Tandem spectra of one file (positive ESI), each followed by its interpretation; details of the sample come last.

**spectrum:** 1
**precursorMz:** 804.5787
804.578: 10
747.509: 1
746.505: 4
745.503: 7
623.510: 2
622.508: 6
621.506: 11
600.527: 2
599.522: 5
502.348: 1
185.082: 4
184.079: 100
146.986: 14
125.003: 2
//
Best ion formula, uncertain: C45H84NNaO7P+. This ion alone may not settle the call. Observed at 11.8 min.

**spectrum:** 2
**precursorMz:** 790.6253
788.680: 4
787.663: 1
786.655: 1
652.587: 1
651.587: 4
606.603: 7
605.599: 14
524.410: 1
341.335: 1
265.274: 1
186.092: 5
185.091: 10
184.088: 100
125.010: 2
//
Best ion formula, uncertain: C44H89NO8P+. Likely class: Glycerophospholipids. (p = 0.90). Observed at 12.7 min.

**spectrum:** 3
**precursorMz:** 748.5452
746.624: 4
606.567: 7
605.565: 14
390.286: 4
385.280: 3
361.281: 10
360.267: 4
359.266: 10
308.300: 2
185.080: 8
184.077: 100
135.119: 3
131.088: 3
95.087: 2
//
Best ion formula, uncertain: C40H79NO9P+. Observed at 12.1 min.

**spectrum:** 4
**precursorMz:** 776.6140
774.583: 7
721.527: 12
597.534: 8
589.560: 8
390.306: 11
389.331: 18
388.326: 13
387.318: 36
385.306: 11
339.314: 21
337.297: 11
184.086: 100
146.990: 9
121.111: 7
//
Best ion formula, uncertain: C43H87NO8P+. (p = 0.56). Observed at 12.5 min.
Peak assignments: 385.306 C26H41O2+; 390.306 C21H45NO3P+; 589.560 C36H78O3P+; 597.534 C37H74O3P+

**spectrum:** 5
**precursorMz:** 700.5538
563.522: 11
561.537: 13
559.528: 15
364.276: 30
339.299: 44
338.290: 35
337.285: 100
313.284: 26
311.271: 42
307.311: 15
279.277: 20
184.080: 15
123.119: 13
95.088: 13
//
Precursor loses C2H8NO4P to 559.528. Observed at 12.5 min.

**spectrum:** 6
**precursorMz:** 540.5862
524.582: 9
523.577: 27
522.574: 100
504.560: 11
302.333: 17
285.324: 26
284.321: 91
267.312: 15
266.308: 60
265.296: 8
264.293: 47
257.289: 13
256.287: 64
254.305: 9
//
Precursor loses H2O to 522.574, 2 H2O to 504.560. Observed at 13.0 min.

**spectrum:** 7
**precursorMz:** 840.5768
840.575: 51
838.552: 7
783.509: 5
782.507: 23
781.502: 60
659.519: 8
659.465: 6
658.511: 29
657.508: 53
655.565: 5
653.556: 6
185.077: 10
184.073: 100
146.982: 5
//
Best ion formula, uncertain: C44H84NNaO10P+. This ion alone may not settle the call. (p = 0.50). Observed at 10.2 min.
Peak assignments: 781.502 C41H75NaO10P+ (C3H9N lost); 840.575 precursor

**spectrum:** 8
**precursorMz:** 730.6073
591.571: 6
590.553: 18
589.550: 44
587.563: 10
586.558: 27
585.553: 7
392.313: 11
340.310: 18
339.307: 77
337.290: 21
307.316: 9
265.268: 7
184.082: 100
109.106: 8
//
Formula candidates: C42H85NO6P+, score 0.44. Observed at 12.5 min.

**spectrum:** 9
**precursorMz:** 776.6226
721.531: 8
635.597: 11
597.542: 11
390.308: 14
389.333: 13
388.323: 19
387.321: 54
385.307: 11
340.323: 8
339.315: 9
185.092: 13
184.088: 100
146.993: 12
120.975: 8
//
Best ion formula, uncertain: C43H87NO8P+. (p = 0.56). Observed at 12.6 min.
Peak assignments: 385.307 C26H41O2+; 387.321 C26H43O2+; 635.597 C41H79O4+

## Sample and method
Organism or sample type: Homo sapiens
MS platform: maXis
Run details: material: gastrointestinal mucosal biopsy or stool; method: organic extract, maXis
Study: Human dataset
Accession: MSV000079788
